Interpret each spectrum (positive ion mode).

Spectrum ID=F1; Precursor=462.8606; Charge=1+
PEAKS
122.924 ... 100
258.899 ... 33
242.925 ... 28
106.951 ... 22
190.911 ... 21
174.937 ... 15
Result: Likely inorganic or metal-containing ion. Estimated probability 0.80. RT = 1.8 min

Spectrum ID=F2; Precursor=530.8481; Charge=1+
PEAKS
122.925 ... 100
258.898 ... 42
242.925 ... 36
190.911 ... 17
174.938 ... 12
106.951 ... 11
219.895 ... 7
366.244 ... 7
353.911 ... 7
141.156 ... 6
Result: Likely inorganic or metal-containing ion. Estimated probability 0.80. RT = 1.8 min

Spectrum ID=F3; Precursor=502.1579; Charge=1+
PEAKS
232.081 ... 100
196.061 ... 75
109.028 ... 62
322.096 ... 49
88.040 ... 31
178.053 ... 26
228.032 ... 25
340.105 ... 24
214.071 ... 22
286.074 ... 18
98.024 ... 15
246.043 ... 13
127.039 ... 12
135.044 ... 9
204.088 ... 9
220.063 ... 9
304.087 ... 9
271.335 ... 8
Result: [M+H]+ of C18H31NO13S; a weak lead is COC1OC(CSC2(C(=O)O)CC(O)C(NC(C)=O)C(C(O)C(O)CO)O2)C(O)C(O)C1O or something close to it. Estimated probability 0.66. RT = 1.8 min.
Assigned peaks: 340.105 C12H22NO8S+; 322.096 C12H20NO7S+; 304.087 C8H18NO11+; 246.043 C9H12NO5S+; 232.081 C9H14NO6+; 228.032 C9H10NO4S+; 220.063 C8H14NO4S+; 214.071 C9H12NO5+; 196.061 C9H10NO4+; 178.053 C6H12NO3S+; 135.044 C8H7O2+; 127.039 C6H7O3+; 109.028 C6H5O2+; 98.024 C4H4NO2+; 88.040 C3H6NO2+
Structure candidates for C18H31NO13S [M+H]+, most likely first: COC1OC(CSC2(C(=O)O)CC(O)C(NC(C)=O)C(C(O)C(O)CO)O2)C(O)C(O)C1O (0.66); other (0.34)

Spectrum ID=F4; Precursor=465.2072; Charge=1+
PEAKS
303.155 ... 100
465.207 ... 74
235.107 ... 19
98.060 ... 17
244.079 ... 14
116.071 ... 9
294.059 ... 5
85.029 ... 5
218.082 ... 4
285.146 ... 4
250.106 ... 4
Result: [M+H]+ of C19H32N2O11; a weak lead is COC1=C(NC(CCC(N)=O)COC2OC(CO)C(O)C(O)C2O)CC(O)(CO)CC1=O or something close to it. Estimated probability 0.51. RT = 1.9 min.
Assigned peaks: 465.207 C19H33N2O11+ (precursor); 303.155 C13H23N2O6+; 235.107 C12H15N2O3+; 116.071 C5H10NO2+; 98.060 C5H8NO+; 85.029 C4H5O2+
Structure candidates for C19H32N2O11 [M+H]+, most likely first: COC1=C(NC(CCC(N)=O)COC2OC(CO)C(O)C(O)C2O)CC(O)(CO)CC1=O (0.38); COC1=C(NC(CCC(N)=O)COC2C(CO)OC(O)C(O)C2O)CC(O)(CO)CC1=O (0.18); COC1=C(NC(CO)CCC(N)=O)CC(CO)(OC2C(CO)OC(O)C(O)C2O)CC1=O (0.03); other (0.41)

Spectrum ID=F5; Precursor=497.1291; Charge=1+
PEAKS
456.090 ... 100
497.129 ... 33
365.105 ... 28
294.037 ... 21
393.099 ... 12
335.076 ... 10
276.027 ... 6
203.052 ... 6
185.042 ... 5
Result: Neutral losses: C6H10O5 to 335.076. Ranked ion formulas (unconfirmed): C23H29O8S2+, score 0.58. Top candidate: [M+H]+ of C23H28O8S2. Assuming C23H29O8S2+: fragments: 393.099 C19H21O7S+, 365.105 C18H21O6S+, 203.052 C12H11OS+, 185.042 C12H9S+. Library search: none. RT = 1.9 min

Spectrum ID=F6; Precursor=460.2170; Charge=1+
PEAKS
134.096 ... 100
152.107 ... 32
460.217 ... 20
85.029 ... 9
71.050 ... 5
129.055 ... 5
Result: Ranked ion formulas (unconfirmed): C21H34NO10+, score 0.82. Top candidate: [M+NH4]+ of C21H30O10. Assuming C21H34NO10+: fragments: 152.107 C9H14NO+, 129.055 C6H9O3+, 85.029 C4H5O2+, 71.050 C4H7O+. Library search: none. RT = 1.9 min

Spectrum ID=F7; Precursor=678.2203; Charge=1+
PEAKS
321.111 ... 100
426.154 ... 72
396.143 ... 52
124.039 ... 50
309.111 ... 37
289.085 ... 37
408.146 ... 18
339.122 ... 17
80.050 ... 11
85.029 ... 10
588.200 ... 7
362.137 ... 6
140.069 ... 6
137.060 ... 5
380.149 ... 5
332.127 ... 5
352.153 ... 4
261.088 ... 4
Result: By mass alone: 124.039 C6H6NO2+, 85.029 C4H5O2+, 80.050 C5H6N+. No formula scored well. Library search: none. RT = 3.8 min

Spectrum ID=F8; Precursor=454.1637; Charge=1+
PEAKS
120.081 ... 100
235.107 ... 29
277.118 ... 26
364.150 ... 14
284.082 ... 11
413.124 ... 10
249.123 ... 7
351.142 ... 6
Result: C20H28N3O7S+; most likely C20H27N3O7S as [M+H]+. No structure assigned. Likely class: Carboxylic acids and derivatives. Estimated probability 0.81. RT = 3.8 min.
Assigned peaks: 413.124 C17H23N3O7S+•; 364.150 C17H22N3O6+; 284.082 C12H16N2O4S+•; 277.118 C14H17N2O4+; 249.123 C13H17N2O3+; 235.107 C12H15N2O3+; 120.081 C8H10N+
Structure candidates for C20H27N3O7S [M+H]+, most likely first: C=CC[S+]([O-])CC(NC(=O)C(Cc1ccccc1)NC(=O)CCC(N)C(=O)O)C(=O)O (in silico) (0.16); other (0.84)

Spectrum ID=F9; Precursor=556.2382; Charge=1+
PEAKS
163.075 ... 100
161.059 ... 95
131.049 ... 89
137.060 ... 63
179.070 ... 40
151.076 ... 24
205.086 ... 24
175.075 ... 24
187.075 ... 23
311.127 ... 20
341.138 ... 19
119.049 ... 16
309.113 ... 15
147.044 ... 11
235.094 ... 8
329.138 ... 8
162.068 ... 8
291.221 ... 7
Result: [M+NH4]+ of C26H34O12; a weak lead is COc1cc(C(OC2OC(CO)C(O)C(O)C2O)C(CO)Oc2ccc(C=CCO)cc2OC)ccc1O or something close to it. Estimated probability 0.53. RT = 3.9 min.
Assigned peaks: 329.138 C19H21O5+; 205.086 C12H13O3+; 187.075 C12H11O2+; 179.070 C10H11O3+; 175.075 C11H11O2+; 163.075 C10H11O2+; 161.059 C10H9O2+; 151.076 C9H11O2+; 147.044 C9H7O2+; 137.060 C8H9O2+; 131.049 C9H7O+; 119.049 C8H7O+
Structure candidates for C26H34O12 [M+NH4]+, most likely first: Citrusin A, COc1cc(C=CCO)ccc1OC(CO)C(O)c1ccc(OC2OC(CO)C(O)C(O)C2O)c(OC)c1 (0.30); COc1ccc(C(OC2OC(CO)C(O)C(O)C2O)C(CO)Oc2ccc(C=CCO)cc2OC)cc1O (0.13); COc1cc(C(OC2OC(CO)C(O)C(O)C2O)C(CO)Oc2ccc(C=CCO)cc2OC)ccc1O (0.11); COc1cc(C(O)C(CO)Oc2ccc(C=CCOC3OC(CO)C(O)C(O)C3O)cc2OC)ccc1O (0.07); COc1cc(C(O)C(COC2OC(CO)C(O)C(O)C2O)Oc2ccc(C=CCO)cc2OC)ccc1O (0.07); other (0.32)

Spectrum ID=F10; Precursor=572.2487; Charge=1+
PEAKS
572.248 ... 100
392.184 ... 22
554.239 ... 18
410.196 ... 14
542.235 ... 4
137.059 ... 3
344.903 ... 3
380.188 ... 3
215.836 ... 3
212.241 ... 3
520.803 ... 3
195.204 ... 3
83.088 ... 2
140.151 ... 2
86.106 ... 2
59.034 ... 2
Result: C30H38NO10+; most likely C30H37NO10 as [M+H]+. No structure assigned. Estimated probability 0.85. RT = 3.9 min.
Assigned peaks: 572.248 C30H38NO10+ (precursor); 554.239 C30H36NO9+; 542.235 C29H36NO9+; 410.196 C24H28NO5+; 392.184 C24H26NO4+; 137.059 C8H9O2+

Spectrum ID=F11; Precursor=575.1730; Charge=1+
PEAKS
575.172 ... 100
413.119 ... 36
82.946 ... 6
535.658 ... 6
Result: Best ion formula, uncertain: C26H32NaO13+. Estimated probability 0.81. RT = 3.9 min.
Assigned peaks: 575.172 C26H32NaO13+ (precursor); 413.119 C20H22NaO8+
Structure candidates for C26H32O13 [M+Na]+, most likely first: 6-(3-Hydroxy-3-methylbutyl)taxifolin 7-O-.beta.-glucoside, CC(C)(O)CCc1c(OC2OC(CO)C(O)C(O)C2O)cc2c(c1O)C(=O)C(O)C(c1ccc(O)c(O)c1)O2 (0.12); other (0.88)

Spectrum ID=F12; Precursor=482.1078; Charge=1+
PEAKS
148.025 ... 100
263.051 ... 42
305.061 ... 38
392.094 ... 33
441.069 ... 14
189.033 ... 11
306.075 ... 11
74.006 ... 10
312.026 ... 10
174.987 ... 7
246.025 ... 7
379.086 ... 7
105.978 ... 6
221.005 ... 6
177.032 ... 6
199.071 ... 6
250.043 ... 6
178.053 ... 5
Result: Neutral losses: C6H8O6 to 306.075. Ranked ion formulas (unconfirmed): C16H24N3O12S+, score 0.41. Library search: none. RT = 4.1 min

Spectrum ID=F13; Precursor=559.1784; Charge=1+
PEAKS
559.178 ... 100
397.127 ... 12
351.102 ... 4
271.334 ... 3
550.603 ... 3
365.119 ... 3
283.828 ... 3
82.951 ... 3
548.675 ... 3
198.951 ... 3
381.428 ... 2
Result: Best ion formula, uncertain: C26H32NaO12+. RT = 4.2 min

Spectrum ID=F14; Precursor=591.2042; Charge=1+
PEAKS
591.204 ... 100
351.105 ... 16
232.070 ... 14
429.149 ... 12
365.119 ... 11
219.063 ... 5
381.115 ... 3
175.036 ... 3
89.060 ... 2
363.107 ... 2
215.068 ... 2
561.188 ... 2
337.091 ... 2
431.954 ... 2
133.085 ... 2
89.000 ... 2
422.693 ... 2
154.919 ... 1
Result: [M+Na]+ of C27H36O13; a weak lead is Citrusin B, COc1cc(C(O)C(CO)Oc2c(OC)cc(C=CCO)cc2OC)ccc1OC1OC(CO)C(O)C(O)C1O or something close to it. Likely class: Lignan glycosides. Estimated probability 0.60. RT = 4.3 min.
Assigned peaks: 591.204 C27H36NaO13+ (precursor); 381.115 C16H22NaO9+; 365.119 C16H22NaO8+; 363.107 C18H19O8+; 351.105 C15H20NaO8+; 232.070 C11H13NaO4+•; 219.063 C10H12NaO4+; 215.068 C11H12NaO3+; 175.036 C8H8NaO3+; 133.085 C6H13O3+; 89.060 C4H9O2+; 89.000 C4H2NaO+
Structure candidates for C27H36O13 [M+Na]+, most likely first: Citrusin B, COc1cc(C(O)C(CO)Oc2c(OC)cc(C=CCO)cc2OC)ccc1OC1OC(CO)C(O)C(O)C1O (0.60); other (0.40)

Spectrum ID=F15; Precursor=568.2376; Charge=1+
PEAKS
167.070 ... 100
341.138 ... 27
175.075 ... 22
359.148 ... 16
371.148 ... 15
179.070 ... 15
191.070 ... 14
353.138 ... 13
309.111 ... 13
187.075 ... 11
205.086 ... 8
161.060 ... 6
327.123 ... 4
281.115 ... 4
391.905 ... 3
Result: [M+NH4]+ of C27H34O12; a weak lead is Scorzonoside, COc1cc(C2Oc3c(OC)cc(C=CCO)cc3C2CO)cc(OC)c1OC1OC(CO)C(O)C(O)C1O or something close to it. Likely class: 2-arylbenzofuran flavonoids. Estimated probability 0.52. RT = 4.4 min.
Assigned peaks: 371.148 C21H23O6+; 359.148 C20H23O6+; 341.138 C20H21O5+; 309.111 C19H17O4+; 205.086 C12H13O3+; 191.070 C11H11O3+; 187.075 C12H11O2+; 179.070 C10H11O3+; 175.075 C11H11O2+; 167.070 C9H11O3+; 161.060 C10H9O2+
Structure candidates for C27H34O12 [M+NH4]+, most likely first: Scorzonoside, COc1cc(C2Oc3c(OC)cc(C=CCO)cc3C2CO)cc(OC)c1OC1OC(CO)C(O)C(O)C1O (0.13); COc1cc(C2Oc3c(OC)cc(C=CCO)cc3C2COC2OC(CO)C(O)C(O)C2O)cc(OC)c1O (0.04); other (0.83)

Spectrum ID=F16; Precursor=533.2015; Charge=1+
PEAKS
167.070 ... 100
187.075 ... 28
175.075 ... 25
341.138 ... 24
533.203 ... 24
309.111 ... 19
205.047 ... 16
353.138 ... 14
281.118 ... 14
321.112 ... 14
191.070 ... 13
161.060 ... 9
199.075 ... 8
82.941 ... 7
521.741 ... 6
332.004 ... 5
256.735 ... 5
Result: [M+H-H2O]+ of C27H34O12; a weak lead is COc1cc(C2Oc3c(OC)cc(C=CCO)cc3C2COC2OC(CO)C(O)C(O)C2O)cc(OC)c1O or something close to it. Likely class: 2-arylbenzofuran flavonoids. Estimated probability 0.51. RT = 4.4 min.
Assigned peaks: 533.203 C27H33O11+ (precursor); 353.138 C21H21O5+; 341.138 C20H21O5+; 321.112 C20H17O4+; 309.111 C19H17O4+; 281.118 C18H17O3+; 199.075 C13H11O2+; 191.070 C11H11O3+; 187.075 C12H11O2+; 175.075 C11H11O2+; 167.070 C9H11O3+; 161.060 C10H9O2+

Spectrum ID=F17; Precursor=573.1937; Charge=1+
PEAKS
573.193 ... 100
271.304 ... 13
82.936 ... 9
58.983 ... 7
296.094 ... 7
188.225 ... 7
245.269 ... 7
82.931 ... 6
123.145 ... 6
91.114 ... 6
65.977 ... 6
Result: Composition C27H34NaO12+; not identified further. A better scan would help confirm this. RT = 4.4 min

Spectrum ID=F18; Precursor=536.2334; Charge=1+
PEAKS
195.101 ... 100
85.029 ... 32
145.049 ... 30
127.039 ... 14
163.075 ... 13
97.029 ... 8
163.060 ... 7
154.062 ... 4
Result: [M+NH4]+ of C23H34O13; a weak lead is C=CCc1cc(OC)c(OC2OC(COC3OC(CO)C(O)C(O)C3O)C(O)C(O)C2O)c(OC)c1 or something close to it. Estimated probability 0.52. RT = 4.6 min.
Assigned peaks: 195.101 C11H15O3+; 163.075 C10H11O2+; 163.060 C6H11O5+; 145.049 C6H9O4+; 127.039 C6H7O3+; 97.029 C5H5O2+; 85.029 C4H5O2+
Structure candidates for C23H34O13 [M+NH4]+, most likely first: C=CCc1cc(OC)c(OC2OC(COC3OC(CO)C(O)C(O)C3O)C(O)C(O)C2O)c(OC)c1 (0.23); other (0.77)

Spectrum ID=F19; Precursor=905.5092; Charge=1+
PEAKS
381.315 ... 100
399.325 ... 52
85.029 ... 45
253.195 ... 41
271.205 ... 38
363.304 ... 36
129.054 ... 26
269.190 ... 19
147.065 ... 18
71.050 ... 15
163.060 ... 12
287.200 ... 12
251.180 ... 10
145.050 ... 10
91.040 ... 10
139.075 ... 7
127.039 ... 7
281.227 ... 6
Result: [M+H]+ of C45H76O18; a weak lead is CC(C)CCC(O)C(C)C1C(OC2OC(CO)C(O)C(O)C2O)CC2C3CC=C4CC(O)CC(OC5OC(CO)C(O)C(O)C5OC5OC(C)C(O)C(O)C5O)C4(C)C3CCC21C or something close to it. Likely class: Steroids and steroid derivatives. Estimated probability 0.52. RT = 4.6 min.
Assigned peaks: 399.325 C27H43O2+; 381.315 C27H41O+; 363.304 C27H39+; 287.200 C19H27O2+; 281.227 C21H29+; 271.205 C19H27O+; 269.190 C19H25O+; 253.195 C19H25+; 251.180 C19H23+; 163.060 C6H11O5+; 147.065 C6H11O4+; 145.050 C6H9O4+; 139.075 C8H11O2+; 129.054 C6H9O3+; 127.039 C6H7O3+; 91.040 C3H7O3+; 85.029 C4H5O2+; 71.050 C4H7O+

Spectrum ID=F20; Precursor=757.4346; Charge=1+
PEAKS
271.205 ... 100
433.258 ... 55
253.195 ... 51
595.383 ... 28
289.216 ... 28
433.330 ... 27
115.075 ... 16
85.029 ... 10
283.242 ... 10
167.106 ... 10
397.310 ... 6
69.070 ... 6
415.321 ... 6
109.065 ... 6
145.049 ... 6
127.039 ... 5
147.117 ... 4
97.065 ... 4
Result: C39H65O14+; most likely C39H64O14 as [M+H]+. No structure assigned. Likely class: Steroids and steroid derivatives. Estimated probability 0.88. RT = 4.7 min.
Assigned peaks: 595.383 C33H55O9+; 433.330 C27H45O4+; 433.258 C25H37O6+; 415.321 C27H43O3+; 397.310 C27H41O2+; 289.216 C19H29O2+; 283.242 C21H31+; 271.205 C19H27O+; 253.195 C19H25+; 167.106 C10H15O2+; 147.117 C11H15+; 145.049 C6H9O4+; 127.039 C6H7O3+; 115.075 C6H11O2+; 109.065 C7H9O+; 85.029 C4H5O2+; 69.070 C5H9+

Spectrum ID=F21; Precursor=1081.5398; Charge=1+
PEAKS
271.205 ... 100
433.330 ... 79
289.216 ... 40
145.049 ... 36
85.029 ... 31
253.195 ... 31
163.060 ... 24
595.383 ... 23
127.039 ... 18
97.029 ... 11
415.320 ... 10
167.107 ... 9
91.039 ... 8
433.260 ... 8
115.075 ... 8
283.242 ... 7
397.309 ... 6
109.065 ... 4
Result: [M+H-H2O]+ of C51H86O25; a weak lead is CC(CCC1(O)OC2CC3C4CCC5CC(OC6OC(CO)C(OC7OC(CO)C(O)C(O)C7OC7OC(CO)C(O)C(O)C7O)C(O)C6O)C(O)CC5(C)C4CCC3(C)C2C1C)COC1OC(CO)C(O)C(O)C1O or something close to it. Likely class: Steroids and steroid derivatives. Estimated probability 0.52. RT = 4.7 min.
Assigned peaks: 595.383 C33H55O9+; 433.330 C27H45O4+; 433.260 C25H37O6+; 415.320 C27H43O3+; 397.309 C27H41O2+; 289.216 C19H29O2+; 283.242 C21H31+; 271.205 C19H27O+; 253.195 C19H25+; 167.107 C10H15O2+; 163.060 C6H11O5+; 145.049 C6H9O4+; 127.039 C6H7O3+; 115.075 C6H11O2+; 109.065 C7H9O+; 97.029 C5H5O2+; 91.039 C3H7O3+; 85.029 C4H5O2+

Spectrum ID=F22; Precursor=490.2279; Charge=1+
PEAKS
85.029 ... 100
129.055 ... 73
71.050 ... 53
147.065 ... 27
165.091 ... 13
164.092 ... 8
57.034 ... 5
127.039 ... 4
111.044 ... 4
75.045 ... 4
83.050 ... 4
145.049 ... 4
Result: [M+NH4]+ of C22H32O11; a weak lead is Eugenol rutinoside, C=CCc1ccc(OC2OC(COC3OC(C)C(O)C(O)C3O)C(O)C(O)C2O)c(OC)c1 or something close to it. Estimated probability 0.52. RT = 4.8 min.
Assigned peaks: 165.091 C10H13O2+; 164.092 C6H14NO4+; 147.065 C6H11O4+; 129.055 C6H9O3+; 127.039 C6H7O3+; 111.044 C6H7O2+; 85.029 C4H5O2+; 71.050 C4H7O+; 57.034 C3H5O+
Structure candidates for C22H32O11 [M+NH4]+, most likely first: Eugenol rutinoside, C=CCc1ccc(OC2OC(COC3OC(C)C(O)C(O)C3O)C(O)C(O)C2O)c(OC)c1 (0.35); other (0.65)

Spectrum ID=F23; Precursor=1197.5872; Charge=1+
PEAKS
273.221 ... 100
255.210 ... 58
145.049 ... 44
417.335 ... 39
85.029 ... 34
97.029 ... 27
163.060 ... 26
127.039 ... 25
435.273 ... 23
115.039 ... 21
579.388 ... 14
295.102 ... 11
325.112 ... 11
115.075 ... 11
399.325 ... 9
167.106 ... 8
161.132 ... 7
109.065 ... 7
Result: [M+H]+ of C56H92O27; a weak lead is CC1CCC2(OC1)OC1CC3C4CCC5CC(OC6OC(CO)C(OC7OC(CO)C(O)C(OC8OC(CO)C(O)C(OC9OCC(O)C(O)C9O)C8O)C7OC7OC(CO)C(O)C(O)C7O)C(O)C6O)CCC5(C)C4CCC3(C)C1C2C or something close to it. Likely class: Steroids and steroid derivatives. Estimated probability 0.52. RT = 4.9 min.
Assigned peaks: 435.273 C25H39O6+; 417.335 C27H45O3+; 399.325 C27H43O2+; 325.112 C12H21O10+; 295.102 C11H19O9+; 273.221 C19H29O+; 255.210 C19H27+; 167.106 C10H15O2+; 163.060 C6H11O5+; 161.132 C12H17+; 145.049 C6H9O4+; 127.039 C6H7O3+; 115.075 C6H11O2+; 115.039 C5H7O3+; 109.065 C7H9O+; 97.029 C5H5O2+; 85.029 C4H5O2+

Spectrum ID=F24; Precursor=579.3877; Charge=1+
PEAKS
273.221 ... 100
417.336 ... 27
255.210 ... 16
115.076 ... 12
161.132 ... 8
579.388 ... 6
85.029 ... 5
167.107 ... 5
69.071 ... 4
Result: [M+H]+ of C33H54O8; a weak lead is Timosaponin a1, CC1CCC2(OC1)OC1CC3C4CCC5CC(OC6OC(CO)C(O)C(O)C6O)CCC5(C)C4CCC3(C)C1C2C or something close to it. Estimated probability 0.50. RT = 4.9 min.
Assigned peaks: 579.388 C33H55O8+ (precursor); 417.336 C27H45O3+; 273.221 C19H29O+; 255.210 C19H27+; 167.107 C10H15O2+; 161.132 C12H17+; 115.076 C6H11O2+; 85.029 C4H5O2+; 69.071 C5H9+
Structure candidates, most likely first: Timosaponin a1, CC1CCC2(OC1)OC1CC3C4CCC5CC(OC6OC(CO)C(O)C(O)C6O)CCC5(C)C4CCC3(C)C1C2C as [M+H]+ (0.50); Asparagoside B, CC(CCC1(O)OC2CC3C4CCC5CC(O)CCC5(C)C4CCC3(C)C2C1C)COC1OC(CO)C(O)C(O)C1O as [M+H-H2O]+ (0.05); CC1CCC2(OC1)OC1CC3C4CCC5CC(OC(O)C(O)=C(O)C(O)CCO)CCC5(C)C4CCC3(C)C1C2C as [M+H]+ (0.03); other (0.42)

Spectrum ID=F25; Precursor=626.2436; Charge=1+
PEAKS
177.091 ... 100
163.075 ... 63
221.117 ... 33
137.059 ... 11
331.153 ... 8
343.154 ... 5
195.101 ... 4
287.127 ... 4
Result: C29H40NO14+; most likely C29H36O14 as [M+NH4]+. No structure assigned. Estimated probability 0.90. RT = 5.0 min.
Assigned peaks: 343.154 C20H23O5+; 331.153 C19H23O5+; 221.117 C13H17O3+; 177.091 C11H13O2+; 163.075 C10H11O2+; 137.059 C8H9O2+
Structure candidates for C29H36O14 [M+NH4]+, most likely first: COc1cc(C2Oc3c(OC)cc(CCCO)cc3C2COC2OC(COC(=O)CC(=O)O)C(O)C(O)C2O)ccc1O (in silico) (0.19); other (0.81)

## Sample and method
Organism or sample type: Allium sativum
Instrument: Orbitrap Fusion
Sample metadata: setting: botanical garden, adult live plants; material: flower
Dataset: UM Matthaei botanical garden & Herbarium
Tags: Plant peptides
Repository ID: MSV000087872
